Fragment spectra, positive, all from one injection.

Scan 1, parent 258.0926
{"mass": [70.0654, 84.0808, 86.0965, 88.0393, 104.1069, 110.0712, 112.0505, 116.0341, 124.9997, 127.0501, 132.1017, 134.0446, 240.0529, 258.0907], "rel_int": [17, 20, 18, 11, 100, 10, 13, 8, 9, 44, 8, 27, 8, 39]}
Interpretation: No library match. Formula: undetermined. By mass alone: 127.0501 C5H7N2O2+, 116.0341 C4H6NO3+, 110.0712 C5H8N3+, 104.1069 C5H14NO+, 88.0393 C3H6NO2+, 86.0965 C5H12N+, 84.0808 C5H10N+, 70.0654 C4H8N+. Commonly read as 104.1069 (choline), 84.0808 (lysine or pipecolate immonium), 70.0654 (proline immonium), though other structures fit. RT 19 s.

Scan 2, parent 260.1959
{"mass": [84.0444, 84.0808, 85.0841, 86.0964, 101.1073, 127.0500, 129.1021, 130.0497, 130.0862, 147.0763, 147.1126, 148.0603, 243.1699, 260.1963], "rel_int": [5, 100, 5, 48, 4, 4, 24, 12, 8, 20, 14, 5, 11, 22], "ion": ["C4H6NO+ (C8H20N2O2 lost)", "C5H10N+ (C7H16N2O3 lost)", "", "C5H12N+ (C7H14N2O3 lost)", "", "C5H7N2O2+ (C7H19NO lost)", "C6H13N2O+ (C6H13NO2 lost)", "C5H8NO3+ (C7H18N2 lost)", "C6H12NO2+ (C6H14N2O lost)", "C5H11N2O3+ (C7H15N lost)", "C6H15N2O2+ (C6H11NO lost)", "", "C12H23N2O3+ (NH3 lost)", "C12H26N3O3+ precursor"]}
Interpretation: [M+H]+ of C12H25N3O3; probably H-Lys-Leu-OH, CC(C)CC(NC(=O)C(N)CCCCN)C(=O)O or a near isomer. Likely class: Carboxylic acids and derivatives. Confidence 0.74. RT 21 s.
Possible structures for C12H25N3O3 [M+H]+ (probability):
- Lysyl-Isoleucine, CCC(C)C(NC(=O)C(N)CCCCN)C(=O)O, p=0.09
- isoleucyl-lysine, CCC(C)C(N)C(=O)NC(CCCCN)C(=O)O, p=0.05
- H-Lys-Leu-OH, CC(C)CC(NC(=O)C(N)CCCCN)C(=O)O, p=0.05
- 6-amino-2-(2-aminohexanoylamino)hexanoic acid, CCCCC(N)C(=O)NC(CCCCN)C(=O)O, p=0.03
- other, p=0.78

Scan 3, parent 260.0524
{"mass": [70.0654, 72.0810, 80.9480, 84.0808, 86.0964, 122.9243, 127.0501, 129.1021, 130.0860, 130.0972, 132.1017, 147.1126, 191.0765, 260.0524], "rel_int": [14, 10, 13, 45, 41, 13, 14, 17, 11, 15, 50, 16, 17, 100], "ion": ["C4H8N+ (C2H7O8P lost)", "C4H10N+ (C2H5O8P lost)", "", "C5H10N+ (CH5O8P lost)", "C5H12N+ (CH3O8P lost)", "", "", "", "C6H12NO2+ (H3O6P lost)", "", "", "", "", "C6H15NO8P+ precursor"]}
Interpretation: Ion formula probably C6H15NO8P+. The call may need more than this one scan. Confidence 0.67. RT 17 s.
Possible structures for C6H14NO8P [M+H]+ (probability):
- glycero-3-phosphoserine, NC(COP(=O)(O)OCC(O)CO)C(=O)O, p=0.46
- other, p=0.54

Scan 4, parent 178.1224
{"mass": [55.9348, 58.0655, 59.0733, 88.9684, 91.0541, 119.0490, 120.0524, 125.9608, 128.9505, 135.9453, 146.9612, 153.9559, 155.9743, 178.1224], "rel_int": [3, 19, 2, 2, 11, 48, 5, 2, 12, 5, 6, 3, 3, 100], "ion": ["", "C3H8N+ dimethyliminium", "", "", "C7H7+ (C4H9NO lost)", "C8H7O+ (piece *CC(=O)c1ccccc1)", "", "", "", "", "", "", "", "C11H16NO+ precursor"]}
Interpretation: [M]+ of C11H16NO, probably trimethyl(phenacyl)azanium, C[N+](C)(C)CC(=O)c1ccccc1. Confidence 0.76. RT 4 s.
Possible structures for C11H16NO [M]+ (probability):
- trimethyl(phenacyl)azanium, C[N+](C)(C)CC(=O)c1ccccc1, p=0.76
- other, p=0.24

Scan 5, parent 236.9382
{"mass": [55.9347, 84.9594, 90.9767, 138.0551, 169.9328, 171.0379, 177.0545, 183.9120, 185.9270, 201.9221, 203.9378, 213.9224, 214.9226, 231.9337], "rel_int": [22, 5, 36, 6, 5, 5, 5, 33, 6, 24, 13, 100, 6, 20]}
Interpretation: Reads as inorganic or metal-containing ion. Confidence 0.80. RT 5 s.

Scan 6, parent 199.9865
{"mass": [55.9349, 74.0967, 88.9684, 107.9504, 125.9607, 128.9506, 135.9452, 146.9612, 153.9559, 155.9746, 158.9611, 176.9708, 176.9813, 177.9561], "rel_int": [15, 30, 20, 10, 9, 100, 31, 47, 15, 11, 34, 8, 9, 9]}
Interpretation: Reads as inorganic or metal-containing ion. Confidence 0.80. RT 5 s.

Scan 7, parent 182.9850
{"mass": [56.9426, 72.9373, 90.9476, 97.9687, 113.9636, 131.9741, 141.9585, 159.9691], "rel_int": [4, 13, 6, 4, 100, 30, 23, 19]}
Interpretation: Reads as inorganic or metal-containing ion. Confidence 0.80. RT 5 s.

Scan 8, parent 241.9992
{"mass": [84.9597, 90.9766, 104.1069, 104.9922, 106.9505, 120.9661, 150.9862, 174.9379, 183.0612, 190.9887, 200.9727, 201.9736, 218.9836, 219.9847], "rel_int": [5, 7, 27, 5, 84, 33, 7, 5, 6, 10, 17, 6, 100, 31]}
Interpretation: Reads as inorganic or metal-containing ion. Confidence 0.80. RT 15 s.

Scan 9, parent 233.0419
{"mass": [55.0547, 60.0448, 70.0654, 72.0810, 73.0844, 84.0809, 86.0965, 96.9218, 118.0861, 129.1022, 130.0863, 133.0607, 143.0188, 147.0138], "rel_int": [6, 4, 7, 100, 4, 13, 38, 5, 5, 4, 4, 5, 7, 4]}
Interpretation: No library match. Formula: undetermined. By mass alone: 84.0809 C5H10N+, 72.0810 C4H10N+, 70.0654 C4H8N+, 55.0547 C4H7+. RT 17 s.

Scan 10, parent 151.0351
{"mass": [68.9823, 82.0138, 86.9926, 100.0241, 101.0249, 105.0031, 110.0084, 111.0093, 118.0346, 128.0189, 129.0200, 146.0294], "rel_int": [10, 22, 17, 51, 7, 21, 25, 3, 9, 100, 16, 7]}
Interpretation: Probably not a sample metabolite as such: magnesium adduct ion, MgC5H7N2O2+. Confidence 0.79. RT 13 s.

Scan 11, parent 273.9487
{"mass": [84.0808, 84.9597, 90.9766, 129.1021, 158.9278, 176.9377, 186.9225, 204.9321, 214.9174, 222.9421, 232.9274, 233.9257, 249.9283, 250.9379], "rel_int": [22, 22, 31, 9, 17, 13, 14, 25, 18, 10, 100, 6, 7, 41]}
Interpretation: Reads as inorganic or metal-containing ion. Confidence 0.80. RT 14 s.

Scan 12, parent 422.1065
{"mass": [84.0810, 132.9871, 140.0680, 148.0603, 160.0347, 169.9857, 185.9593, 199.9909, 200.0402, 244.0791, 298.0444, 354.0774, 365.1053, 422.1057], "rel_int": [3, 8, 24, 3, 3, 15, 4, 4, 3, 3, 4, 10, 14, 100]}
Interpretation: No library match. Formula: undetermined. By mass alone: 84.0810 C5H10N+. RT 17 s.

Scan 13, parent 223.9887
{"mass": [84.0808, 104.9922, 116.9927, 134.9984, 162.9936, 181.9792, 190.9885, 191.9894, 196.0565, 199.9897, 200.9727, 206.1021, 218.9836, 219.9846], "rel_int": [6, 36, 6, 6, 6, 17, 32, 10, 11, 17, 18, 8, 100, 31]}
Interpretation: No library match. Formula: undetermined. Losses from the precursor: C2H2O to 181.9792. RT 14 s.

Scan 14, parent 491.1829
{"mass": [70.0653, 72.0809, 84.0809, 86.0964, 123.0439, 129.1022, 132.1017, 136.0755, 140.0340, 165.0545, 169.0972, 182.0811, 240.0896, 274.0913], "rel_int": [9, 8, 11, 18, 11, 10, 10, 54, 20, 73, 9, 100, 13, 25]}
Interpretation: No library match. Tentative formulas, best first: C18H32N2NaO12+ 0.15. By mass alone: 169.0972 C8H13N2O2+, 140.0340 C6H6NO3+, 129.1022 C6H13N2O+, 86.0964 C5H12N+, 84.0809 C5H10N+, 72.0809 C4H10N+, 70.0653 C4H8N+. Commonly read as 86.0964 (leucine or isoleucine immonium), though other structures fit. RT 22 s.

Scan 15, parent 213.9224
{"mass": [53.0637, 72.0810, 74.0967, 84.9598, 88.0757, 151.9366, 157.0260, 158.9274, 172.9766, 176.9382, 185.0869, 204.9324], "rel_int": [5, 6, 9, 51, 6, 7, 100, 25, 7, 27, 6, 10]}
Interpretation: Reads as inorganic or metal-containing ion. Confidence 0.80. RT 8 s.

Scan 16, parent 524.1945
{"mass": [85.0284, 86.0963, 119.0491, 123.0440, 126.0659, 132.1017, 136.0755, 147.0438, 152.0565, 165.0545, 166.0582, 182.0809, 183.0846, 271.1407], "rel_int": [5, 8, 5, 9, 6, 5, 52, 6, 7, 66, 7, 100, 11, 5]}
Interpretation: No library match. Formula: undetermined. By mass alone: 126.0659 C5H8N3O+, 123.0440 C7H7O2+, 86.0963 C5H12N+, 85.0284 C4H5O2+. RT 22 s.

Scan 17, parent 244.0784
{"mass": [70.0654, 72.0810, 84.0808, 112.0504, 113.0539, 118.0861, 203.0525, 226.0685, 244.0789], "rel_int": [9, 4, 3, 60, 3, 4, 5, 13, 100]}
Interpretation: The ion is C8H15NNaO6+. May be an in-source fragment. RT 18 s.

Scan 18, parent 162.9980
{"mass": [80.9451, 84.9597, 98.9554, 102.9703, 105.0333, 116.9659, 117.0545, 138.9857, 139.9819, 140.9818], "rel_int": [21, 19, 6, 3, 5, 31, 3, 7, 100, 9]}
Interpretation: Reads as inorganic or metal-containing ion. Confidence 0.80. RT 5 s.

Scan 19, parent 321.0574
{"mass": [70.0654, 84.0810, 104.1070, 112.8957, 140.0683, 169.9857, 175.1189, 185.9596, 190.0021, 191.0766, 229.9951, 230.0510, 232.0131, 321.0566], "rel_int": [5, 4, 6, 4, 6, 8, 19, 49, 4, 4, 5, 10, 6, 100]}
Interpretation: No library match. Formula: undetermined. By mass alone: 104.1070 C5H14NO+, 84.0810 C5H10N+, 70.0654 C4H8N+. RT 17 s.

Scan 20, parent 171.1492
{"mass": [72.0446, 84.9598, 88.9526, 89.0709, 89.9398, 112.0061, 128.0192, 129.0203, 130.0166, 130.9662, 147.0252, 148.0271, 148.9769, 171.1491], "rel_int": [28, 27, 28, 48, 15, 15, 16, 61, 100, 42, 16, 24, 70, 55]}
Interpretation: The ion is C9H19N2O+. This scan alone may not settle the call. Much of the strong signal is not assigned to this ion. RT 13 s.

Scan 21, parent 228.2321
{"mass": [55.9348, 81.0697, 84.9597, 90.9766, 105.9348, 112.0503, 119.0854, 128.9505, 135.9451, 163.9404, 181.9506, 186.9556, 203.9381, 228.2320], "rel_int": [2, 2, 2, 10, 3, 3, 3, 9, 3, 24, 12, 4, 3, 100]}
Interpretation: Reads as inorganic or metal-containing ion. Confidence 0.80. RT 12 s.

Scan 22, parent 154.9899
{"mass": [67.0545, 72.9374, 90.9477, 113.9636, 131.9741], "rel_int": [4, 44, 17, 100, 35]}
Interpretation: Reads as inorganic or metal-containing ion. Confidence 0.80. RT 7 s.

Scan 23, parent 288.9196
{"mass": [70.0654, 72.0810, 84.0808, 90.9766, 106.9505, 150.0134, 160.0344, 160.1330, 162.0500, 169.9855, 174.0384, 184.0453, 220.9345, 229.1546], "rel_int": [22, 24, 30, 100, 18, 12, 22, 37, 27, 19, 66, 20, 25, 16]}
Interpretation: Reads as inorganic or metal-containing ion. This scan alone may not settle the call. Confidence 0.77. RT 16 s.

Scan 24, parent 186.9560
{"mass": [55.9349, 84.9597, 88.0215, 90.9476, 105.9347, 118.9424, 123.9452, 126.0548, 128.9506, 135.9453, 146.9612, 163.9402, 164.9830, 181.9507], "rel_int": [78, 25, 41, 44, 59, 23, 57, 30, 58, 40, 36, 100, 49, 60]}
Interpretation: Reads as inorganic or metal-containing ion. Confidence 0.80. RT 9 s.

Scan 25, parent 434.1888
{"mass": [70.0654, 72.0810, 84.0809, 85.0283, 97.0283, 110.0712, 118.0861, 127.0864, 137.0457, 169.0970, 182.0809, 201.0690, 323.1566, 434.1884], "rel_int": [18, 20, 10, 8, 25, 8, 7, 13, 23, 34, 8, 22, 10, 100], "ion": ["C4H8N+", "C4H10N+", "C5H10N+", "C4H5O2+", "C5H5O2+", "C5H8N3+", "C5H12NO2+", "C6H11N2O+", "", "C8H13N2O2+", "C9H12NO3+", "", "C12H27N4O2S2+ (C5H5NO2 lost)", "C17H32N5O4S2+ precursor"]}
Interpretation: C17H32N5O4S2+; most likely C17H31N5O4S2 as [M+H]+. No structure assigned. This scan alone may not settle the call. Confidence 0.76. RT 20 s.

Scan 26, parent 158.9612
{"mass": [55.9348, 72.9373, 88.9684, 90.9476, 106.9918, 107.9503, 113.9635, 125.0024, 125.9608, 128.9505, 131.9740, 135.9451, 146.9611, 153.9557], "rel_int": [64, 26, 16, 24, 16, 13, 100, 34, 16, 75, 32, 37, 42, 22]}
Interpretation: Reads as inorganic or metal-containing ion. Confidence 0.80. RT 4 s.

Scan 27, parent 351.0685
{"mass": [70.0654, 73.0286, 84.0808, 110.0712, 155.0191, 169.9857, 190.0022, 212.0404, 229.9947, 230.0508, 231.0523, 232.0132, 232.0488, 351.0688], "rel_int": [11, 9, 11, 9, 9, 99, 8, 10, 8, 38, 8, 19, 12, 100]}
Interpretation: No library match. Formula: undetermined. By mass alone: 110.0712 C5H8N3+, 84.0808 C5H10N+, 73.0286 C3H5O2+, 70.0654 C4H8N+. RT 17 s.

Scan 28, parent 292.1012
{"mass": [60.0448, 70.0654, 72.0810, 84.0445, 84.0808, 86.0964, 121.0283, 130.0863, 132.1018, 167.0338, 174.9911, 193.0018, 197.0445, 274.0917], "rel_int": [28, 44, 48, 29, 81, 100, 83, 31, 65, 48, 91, 59, 33, 31], "ion": ["C2H6NO+", "C4H8N+", "C4H10N+", "C4H6NO+", "C5H10N+", "C5H12N+", "C7H5O2+ (C4H13NO6 lost)", "C6H12NO2+ (C5H6O6 lost)", "C6H14NO2+ (C5H4O6 lost)", "C8H7O4+ (C3H11NO4 lost)", "", "", "C9H9O5+ (C2H9NO3 lost)", "C11H16NO7+ (H2O lost)"]}
Interpretation: C11H18NO8+; most likely C11H17NO8 as [M+H]+. No structure assigned. Confidence 0.74. RT 22 s.
Possible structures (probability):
- 5-N-Acetyl-2-deoxy-2,3-didehydro-neuraminic acid, CC(=O)NC1C(O)C=C(C(=O)O)OC1C(O)C(O)CO as [M+H]+, p=0.18
- N-acetylneuraminate, CC(=O)NC1C(O)CC(O)(C(=O)O)OC1C(O)C(O)CO as [M+H-H2O]+, p=0.11
- CC(=O)NC1C2CC(O)(OC1C(O)C(O)CO)C(=O)O2 as [M+H]+, p=0.06
- CC(=O)NC1C(O)CC2(O)OC1C(C(O)CO)OC2=O as [M+H]+, p=0.04
- N-acetyl-2,7-anhydro-alpha-neuraminic acid, CC(=O)NC1C(O)CC2(C(=O)O)OC(C(O)CO)C1O2 as [M+H]+, p=0.04
- other, p=0.57

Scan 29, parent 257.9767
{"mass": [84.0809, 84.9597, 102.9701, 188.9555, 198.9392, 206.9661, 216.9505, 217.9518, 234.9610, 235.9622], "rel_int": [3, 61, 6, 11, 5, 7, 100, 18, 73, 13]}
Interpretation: Reads as inorganic or metal-containing ion. Confidence 0.80. RT 14 s.

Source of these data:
Organism or sample type: Mus musculus
Mass spectrometer: Q Exactive
Study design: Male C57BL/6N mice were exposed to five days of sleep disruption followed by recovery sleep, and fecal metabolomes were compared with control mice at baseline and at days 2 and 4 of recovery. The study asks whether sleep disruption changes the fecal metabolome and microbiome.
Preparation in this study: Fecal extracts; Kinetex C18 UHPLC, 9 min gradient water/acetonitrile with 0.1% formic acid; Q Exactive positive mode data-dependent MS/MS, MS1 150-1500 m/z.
Strain: C57BL/6N
Method: C18 UHPLC, Q Exactive, positive mode
Material: feces
Dataset: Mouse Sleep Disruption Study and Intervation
